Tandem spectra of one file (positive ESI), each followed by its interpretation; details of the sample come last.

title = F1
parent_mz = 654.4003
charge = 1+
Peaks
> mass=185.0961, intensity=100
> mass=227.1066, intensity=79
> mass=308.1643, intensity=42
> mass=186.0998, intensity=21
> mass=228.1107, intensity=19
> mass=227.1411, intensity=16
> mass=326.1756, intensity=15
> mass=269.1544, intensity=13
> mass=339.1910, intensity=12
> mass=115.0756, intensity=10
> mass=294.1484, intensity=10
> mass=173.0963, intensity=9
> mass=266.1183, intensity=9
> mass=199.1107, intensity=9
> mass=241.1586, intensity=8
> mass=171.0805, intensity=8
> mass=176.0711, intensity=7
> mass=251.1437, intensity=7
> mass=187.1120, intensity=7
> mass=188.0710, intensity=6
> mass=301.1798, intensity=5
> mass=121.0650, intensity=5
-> Small ions: 115.0756 C6H11O2+. Formula: undetermined. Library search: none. Elutes at 340 s.

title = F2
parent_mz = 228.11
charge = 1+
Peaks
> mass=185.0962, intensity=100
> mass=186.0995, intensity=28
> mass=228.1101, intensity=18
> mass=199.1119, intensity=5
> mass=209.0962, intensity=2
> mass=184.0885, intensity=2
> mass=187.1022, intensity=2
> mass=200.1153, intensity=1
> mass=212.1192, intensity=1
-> Likely formula C15H14O2 ([M+H]+, ion C15H15O2+). The selected precursor is its M+1 isotope peak. Elutes at 340 s.

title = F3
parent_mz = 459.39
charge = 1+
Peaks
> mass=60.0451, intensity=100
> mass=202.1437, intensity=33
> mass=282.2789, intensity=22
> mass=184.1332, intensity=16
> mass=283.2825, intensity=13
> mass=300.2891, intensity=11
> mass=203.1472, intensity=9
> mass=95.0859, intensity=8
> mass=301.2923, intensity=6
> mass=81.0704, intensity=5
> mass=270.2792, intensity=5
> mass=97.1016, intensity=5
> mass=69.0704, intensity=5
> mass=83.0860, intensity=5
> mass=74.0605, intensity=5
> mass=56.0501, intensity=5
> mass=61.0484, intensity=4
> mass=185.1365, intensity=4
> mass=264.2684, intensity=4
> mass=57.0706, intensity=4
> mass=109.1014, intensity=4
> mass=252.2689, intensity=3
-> Small ions: 95.0859 C7H11+, 81.0704 C6H9+, 60.0451 C2H6NO+. Formula: undetermined. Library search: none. Elutes at 342 s.

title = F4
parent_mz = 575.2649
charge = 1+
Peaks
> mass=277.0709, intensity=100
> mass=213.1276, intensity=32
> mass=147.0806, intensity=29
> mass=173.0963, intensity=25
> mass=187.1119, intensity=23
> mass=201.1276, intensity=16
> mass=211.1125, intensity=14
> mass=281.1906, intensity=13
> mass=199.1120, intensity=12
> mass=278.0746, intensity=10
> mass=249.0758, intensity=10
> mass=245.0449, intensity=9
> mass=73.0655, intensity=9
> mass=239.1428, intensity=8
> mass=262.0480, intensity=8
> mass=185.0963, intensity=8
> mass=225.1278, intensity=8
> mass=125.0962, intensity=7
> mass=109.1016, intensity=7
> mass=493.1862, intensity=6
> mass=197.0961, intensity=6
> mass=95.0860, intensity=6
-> Small ions: 109.1016 C8H13+, 95.0860 C7H11+, 73.0655 C4H9O+. Formula: undetermined. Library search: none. Elutes at 345 s.

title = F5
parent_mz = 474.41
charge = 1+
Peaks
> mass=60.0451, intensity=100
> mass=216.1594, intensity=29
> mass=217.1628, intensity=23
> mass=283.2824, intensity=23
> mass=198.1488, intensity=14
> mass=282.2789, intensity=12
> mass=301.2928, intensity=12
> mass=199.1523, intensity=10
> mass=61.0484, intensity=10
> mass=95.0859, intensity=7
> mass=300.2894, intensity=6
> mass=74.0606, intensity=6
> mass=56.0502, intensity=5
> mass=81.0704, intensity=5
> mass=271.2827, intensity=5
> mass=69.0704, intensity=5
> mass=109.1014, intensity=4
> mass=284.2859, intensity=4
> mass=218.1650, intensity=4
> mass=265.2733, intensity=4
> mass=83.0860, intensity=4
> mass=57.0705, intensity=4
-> Small ions: 95.0859 C7H11+, 81.0704 C6H9+, 74.0606 C3H8NO+, 60.0451 C2H6NO+, 56.0502 C3H6N+. Formula: undetermined. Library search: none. Elutes at 349 s.

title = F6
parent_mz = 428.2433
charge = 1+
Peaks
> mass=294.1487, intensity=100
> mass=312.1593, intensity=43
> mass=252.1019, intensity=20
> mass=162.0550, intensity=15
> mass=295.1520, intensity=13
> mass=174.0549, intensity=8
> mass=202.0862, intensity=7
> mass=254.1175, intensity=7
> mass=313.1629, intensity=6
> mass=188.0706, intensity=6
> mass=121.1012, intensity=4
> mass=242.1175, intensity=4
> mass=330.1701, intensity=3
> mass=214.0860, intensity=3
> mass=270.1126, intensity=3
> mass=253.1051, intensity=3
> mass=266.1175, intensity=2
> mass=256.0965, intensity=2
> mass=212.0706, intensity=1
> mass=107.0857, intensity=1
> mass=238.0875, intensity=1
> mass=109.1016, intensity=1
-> Formula: undetermined. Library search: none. Elutes at 351 s.

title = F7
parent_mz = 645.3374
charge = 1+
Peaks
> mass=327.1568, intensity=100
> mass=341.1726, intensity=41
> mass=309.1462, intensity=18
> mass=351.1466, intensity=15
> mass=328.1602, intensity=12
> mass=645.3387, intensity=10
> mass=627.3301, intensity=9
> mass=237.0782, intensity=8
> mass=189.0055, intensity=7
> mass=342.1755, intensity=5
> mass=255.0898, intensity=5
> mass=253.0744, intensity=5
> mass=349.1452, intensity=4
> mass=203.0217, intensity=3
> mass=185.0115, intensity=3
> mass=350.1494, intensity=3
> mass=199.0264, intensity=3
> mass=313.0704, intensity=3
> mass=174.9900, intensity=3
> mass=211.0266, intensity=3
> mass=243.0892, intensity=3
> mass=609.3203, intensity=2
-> Formula: undetermined. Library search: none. Elutes at 354 s.

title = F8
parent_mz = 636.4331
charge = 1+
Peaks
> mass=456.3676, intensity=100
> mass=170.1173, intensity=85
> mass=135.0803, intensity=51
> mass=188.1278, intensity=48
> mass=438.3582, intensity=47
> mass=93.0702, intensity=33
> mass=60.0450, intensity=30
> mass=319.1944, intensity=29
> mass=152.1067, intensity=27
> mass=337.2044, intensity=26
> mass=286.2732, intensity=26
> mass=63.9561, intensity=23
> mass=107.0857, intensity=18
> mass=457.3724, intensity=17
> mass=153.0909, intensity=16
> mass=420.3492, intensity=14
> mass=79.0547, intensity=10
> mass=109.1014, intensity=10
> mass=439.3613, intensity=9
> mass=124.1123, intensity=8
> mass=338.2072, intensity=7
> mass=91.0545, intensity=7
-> Small ions: 124.1123 C8H14N+, 109.1014 C8H13+, 107.0857 C8H11+, 93.0702 C7H9+, 91.0545 C7H7+, 79.0547 C6H7+, 60.0450 C2H6NO+. Formula: undetermined. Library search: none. Elutes at 356 s.

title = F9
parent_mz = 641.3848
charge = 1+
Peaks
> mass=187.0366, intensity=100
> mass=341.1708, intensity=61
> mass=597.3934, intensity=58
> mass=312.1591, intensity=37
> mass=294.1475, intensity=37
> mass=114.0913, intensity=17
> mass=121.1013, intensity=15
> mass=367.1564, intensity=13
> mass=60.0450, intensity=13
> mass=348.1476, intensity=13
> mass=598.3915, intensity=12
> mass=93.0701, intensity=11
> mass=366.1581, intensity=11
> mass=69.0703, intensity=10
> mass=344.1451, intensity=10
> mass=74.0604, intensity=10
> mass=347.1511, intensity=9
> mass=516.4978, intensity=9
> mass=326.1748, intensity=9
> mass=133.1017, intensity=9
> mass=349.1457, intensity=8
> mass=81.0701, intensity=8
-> Small ions: 133.1017 C10H13+, 93.0701 C7H9+, 81.0701 C6H9+, 74.0604 C3H8NO+, 69.0703 C5H9+, 60.0450 C2H6NO+. Formula: undetermined. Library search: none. Elutes at 358 s.

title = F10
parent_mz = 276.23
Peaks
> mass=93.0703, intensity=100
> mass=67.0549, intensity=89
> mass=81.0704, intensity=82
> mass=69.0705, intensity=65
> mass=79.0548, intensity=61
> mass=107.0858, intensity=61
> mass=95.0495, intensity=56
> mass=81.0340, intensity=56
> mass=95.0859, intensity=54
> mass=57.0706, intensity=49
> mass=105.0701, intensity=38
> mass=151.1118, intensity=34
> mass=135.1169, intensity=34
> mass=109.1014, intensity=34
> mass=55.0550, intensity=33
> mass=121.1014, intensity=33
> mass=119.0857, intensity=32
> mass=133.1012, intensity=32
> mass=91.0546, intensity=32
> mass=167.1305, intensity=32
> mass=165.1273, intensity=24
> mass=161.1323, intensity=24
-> Small ions: 161.1323 C12H17+, 109.1014 C8H13+, 95.0859 C7H11+, 81.0704 C6H9+, 69.0705 C5H9+, 67.0549 C5H7+, 57.0706 C4H9+, 55.0550 C4H7+. Formula: undetermined. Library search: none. Elutes at 361 s.

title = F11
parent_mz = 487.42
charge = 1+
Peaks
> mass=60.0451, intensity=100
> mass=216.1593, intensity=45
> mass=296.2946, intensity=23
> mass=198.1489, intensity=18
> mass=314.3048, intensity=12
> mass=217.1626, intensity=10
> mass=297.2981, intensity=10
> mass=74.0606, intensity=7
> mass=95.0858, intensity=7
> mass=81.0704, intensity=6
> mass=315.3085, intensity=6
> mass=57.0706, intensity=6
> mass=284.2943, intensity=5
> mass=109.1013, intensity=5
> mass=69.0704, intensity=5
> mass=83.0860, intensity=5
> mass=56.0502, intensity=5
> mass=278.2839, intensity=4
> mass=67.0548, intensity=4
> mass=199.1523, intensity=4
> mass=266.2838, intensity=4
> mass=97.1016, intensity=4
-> Tentatively the lipid Cer 28:1;O4 (C28H55NO5, [M+H]+). The selected precursor is its M+1 isotope peak. Elutes at 362 s.

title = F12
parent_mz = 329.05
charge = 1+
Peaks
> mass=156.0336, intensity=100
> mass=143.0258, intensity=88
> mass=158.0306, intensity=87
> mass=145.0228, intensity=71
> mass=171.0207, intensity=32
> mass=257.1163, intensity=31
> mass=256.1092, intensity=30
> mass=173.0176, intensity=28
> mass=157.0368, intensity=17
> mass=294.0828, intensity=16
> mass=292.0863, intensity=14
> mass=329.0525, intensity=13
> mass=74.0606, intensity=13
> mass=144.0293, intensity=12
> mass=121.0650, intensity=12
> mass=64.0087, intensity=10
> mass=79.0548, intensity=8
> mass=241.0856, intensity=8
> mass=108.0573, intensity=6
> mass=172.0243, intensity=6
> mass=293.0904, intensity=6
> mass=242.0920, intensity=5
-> Small ions: 121.0650 C8H9O+, 79.0548 C6H7+, 74.0606 C3H8NO+. Formula: undetermined. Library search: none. Elutes at 362 s.

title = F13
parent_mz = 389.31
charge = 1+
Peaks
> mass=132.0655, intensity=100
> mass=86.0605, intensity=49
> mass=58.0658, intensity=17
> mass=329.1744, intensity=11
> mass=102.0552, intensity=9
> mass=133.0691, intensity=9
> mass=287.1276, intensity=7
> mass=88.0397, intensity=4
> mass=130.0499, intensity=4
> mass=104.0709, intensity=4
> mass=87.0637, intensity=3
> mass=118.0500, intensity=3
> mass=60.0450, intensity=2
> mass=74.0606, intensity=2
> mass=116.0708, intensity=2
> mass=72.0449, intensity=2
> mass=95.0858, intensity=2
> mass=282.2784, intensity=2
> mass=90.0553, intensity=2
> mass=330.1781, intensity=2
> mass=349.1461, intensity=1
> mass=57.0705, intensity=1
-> Small ions: 132.0655 C5H10NO3+, 102.0552 C4H8NO2+, 86.0605 C4H8NO+, 58.0658 C3H8N+. Formula: undetermined. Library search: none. Elutes at 364 s.

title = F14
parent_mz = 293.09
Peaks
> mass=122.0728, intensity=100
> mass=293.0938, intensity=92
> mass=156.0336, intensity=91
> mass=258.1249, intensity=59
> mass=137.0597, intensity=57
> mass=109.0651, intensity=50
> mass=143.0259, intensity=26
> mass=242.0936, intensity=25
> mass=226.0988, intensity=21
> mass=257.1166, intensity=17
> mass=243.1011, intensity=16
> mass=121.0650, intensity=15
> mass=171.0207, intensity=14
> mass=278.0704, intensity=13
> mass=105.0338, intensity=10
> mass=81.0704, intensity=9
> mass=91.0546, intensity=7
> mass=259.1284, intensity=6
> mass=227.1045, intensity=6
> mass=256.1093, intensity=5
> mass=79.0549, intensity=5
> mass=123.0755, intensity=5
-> Small ions: 109.0651 C7H9O+, 91.0546 C7H7+, 81.0704 C6H9+, 79.0549 C6H7+. Formula: undetermined. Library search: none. Elutes at 364 s.

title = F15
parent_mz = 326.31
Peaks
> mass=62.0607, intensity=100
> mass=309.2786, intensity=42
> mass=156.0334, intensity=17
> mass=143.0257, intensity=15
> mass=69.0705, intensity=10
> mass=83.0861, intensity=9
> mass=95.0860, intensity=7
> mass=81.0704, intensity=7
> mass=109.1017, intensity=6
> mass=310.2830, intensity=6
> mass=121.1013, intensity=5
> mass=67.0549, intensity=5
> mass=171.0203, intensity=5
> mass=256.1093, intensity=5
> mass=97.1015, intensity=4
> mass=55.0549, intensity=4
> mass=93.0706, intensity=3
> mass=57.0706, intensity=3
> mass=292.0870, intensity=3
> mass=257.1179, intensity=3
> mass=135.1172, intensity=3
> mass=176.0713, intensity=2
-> Small ions: 109.1017 C8H13+, 95.0860 C7H11+, 83.0861 C6H11+, 81.0704 C6H9+, 69.0705 C5H9+, 67.0549 C5H7+, 62.0607 C2H8NO+. Formula: undetermined. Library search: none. Elutes at 365 s.

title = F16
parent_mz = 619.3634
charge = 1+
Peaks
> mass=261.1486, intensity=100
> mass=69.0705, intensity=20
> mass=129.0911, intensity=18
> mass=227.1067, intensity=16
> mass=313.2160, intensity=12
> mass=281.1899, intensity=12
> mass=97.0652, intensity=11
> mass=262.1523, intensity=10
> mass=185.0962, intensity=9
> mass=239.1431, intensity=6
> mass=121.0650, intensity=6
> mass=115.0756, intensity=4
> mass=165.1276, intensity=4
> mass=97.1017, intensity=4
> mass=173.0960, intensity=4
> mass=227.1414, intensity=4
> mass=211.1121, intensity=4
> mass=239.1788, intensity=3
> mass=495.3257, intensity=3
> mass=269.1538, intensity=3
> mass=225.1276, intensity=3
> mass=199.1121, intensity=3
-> Small ions: 97.0652 C6H9O+, 69.0705 C5H9+. Formula: undetermined. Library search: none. Elutes at 367 s.

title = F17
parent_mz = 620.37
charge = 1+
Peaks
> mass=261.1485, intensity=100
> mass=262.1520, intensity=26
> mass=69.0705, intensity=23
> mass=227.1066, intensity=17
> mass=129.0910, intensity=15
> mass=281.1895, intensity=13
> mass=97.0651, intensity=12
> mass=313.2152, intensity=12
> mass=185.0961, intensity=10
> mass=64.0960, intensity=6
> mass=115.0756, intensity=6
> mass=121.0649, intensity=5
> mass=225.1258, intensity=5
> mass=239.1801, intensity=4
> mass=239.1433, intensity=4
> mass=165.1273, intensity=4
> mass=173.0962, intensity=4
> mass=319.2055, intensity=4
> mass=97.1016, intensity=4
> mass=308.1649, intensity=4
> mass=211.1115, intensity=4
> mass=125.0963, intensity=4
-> Small ions: 115.0756 C6H11O2+, 97.0651 C6H9O+, 69.0705 C5H9+. Formula: undetermined. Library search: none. Elutes at 371 s.

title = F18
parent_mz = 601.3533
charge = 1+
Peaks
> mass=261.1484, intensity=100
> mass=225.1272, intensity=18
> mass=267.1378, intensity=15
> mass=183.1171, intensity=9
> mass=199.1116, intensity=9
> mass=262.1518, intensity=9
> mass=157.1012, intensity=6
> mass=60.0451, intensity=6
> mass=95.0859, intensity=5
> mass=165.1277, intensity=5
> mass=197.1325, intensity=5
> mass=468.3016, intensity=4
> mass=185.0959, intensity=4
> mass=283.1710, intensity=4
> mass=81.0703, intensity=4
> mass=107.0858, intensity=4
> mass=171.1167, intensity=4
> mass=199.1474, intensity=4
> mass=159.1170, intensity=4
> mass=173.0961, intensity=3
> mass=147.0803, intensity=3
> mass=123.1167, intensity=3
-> Small ions: 157.1012 C12H13+, 95.0859 C7H11+, 60.0451 C2H6NO+. Formula: undetermined. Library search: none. Elutes at 377 s.

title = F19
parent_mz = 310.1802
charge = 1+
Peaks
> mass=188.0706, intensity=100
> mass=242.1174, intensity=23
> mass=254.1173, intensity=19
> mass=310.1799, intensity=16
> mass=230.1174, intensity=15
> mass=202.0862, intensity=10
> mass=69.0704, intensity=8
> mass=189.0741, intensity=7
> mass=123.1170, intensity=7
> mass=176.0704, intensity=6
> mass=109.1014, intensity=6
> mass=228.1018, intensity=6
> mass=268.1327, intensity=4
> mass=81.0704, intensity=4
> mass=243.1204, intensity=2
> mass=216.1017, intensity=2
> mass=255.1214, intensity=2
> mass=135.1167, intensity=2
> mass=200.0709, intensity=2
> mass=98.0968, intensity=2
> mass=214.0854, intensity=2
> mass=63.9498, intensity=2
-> Small ions: 123.1170 C9H15+, 109.1014 C8H13+, 69.0704 C5H9+. Formula: undetermined. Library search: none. Elutes at 377 s.

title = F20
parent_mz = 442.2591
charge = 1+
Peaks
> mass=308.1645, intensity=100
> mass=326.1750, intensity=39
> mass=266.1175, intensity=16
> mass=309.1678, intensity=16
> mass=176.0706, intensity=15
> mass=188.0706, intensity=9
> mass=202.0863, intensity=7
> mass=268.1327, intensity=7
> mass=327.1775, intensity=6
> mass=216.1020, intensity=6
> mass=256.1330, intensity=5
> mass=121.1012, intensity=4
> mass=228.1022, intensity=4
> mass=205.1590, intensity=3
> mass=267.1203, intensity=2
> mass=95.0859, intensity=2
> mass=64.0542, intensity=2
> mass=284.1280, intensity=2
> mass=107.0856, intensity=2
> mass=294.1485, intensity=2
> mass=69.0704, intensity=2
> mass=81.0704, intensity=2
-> Formula: undetermined. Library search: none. Elutes at 377 s.

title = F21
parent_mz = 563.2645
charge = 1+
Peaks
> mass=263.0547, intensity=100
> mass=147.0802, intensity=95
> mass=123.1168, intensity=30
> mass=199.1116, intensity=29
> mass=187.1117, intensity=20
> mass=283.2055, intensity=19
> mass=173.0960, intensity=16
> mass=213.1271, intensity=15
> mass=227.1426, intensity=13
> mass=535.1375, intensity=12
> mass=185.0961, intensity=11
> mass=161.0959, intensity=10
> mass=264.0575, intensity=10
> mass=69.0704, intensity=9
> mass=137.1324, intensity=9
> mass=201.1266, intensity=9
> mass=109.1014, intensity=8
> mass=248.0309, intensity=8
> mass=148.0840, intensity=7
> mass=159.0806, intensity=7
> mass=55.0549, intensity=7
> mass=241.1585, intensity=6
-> Small ions: 137.1324 C10H17+, 123.1168 C9H15+, 109.1014 C8H13+, 69.0704 C5H9+, 55.0549 C4H7+. Formula: undetermined. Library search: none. Elutes at 378 s.

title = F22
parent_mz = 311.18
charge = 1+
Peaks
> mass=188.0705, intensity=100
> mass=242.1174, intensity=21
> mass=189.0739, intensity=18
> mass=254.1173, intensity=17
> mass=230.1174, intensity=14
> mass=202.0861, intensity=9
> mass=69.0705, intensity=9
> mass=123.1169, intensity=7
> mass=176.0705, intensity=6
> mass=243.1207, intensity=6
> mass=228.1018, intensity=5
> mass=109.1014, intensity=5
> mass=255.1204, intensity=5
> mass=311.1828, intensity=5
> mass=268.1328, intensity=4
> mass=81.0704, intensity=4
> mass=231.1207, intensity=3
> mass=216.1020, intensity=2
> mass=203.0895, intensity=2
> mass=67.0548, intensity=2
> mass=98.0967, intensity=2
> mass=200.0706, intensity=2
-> Small ions: 123.1169 C9H15+, 109.1014 C8H13+, 69.0705 C5H9+. Formula: undetermined. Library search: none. Elutes at 378 s.

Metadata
Source: Euphorbiaceae
Instrument: Q-Exactive Plus
Preparation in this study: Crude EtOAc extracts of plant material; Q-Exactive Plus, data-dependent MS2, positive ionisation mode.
Material: plant crude extract
Extract: ethyl acetate
Method: Q-Exactive Plus, ddMS2, positive mode
Setting: New Caledonia
Project: New Caledonian Euphorbiaceae part1
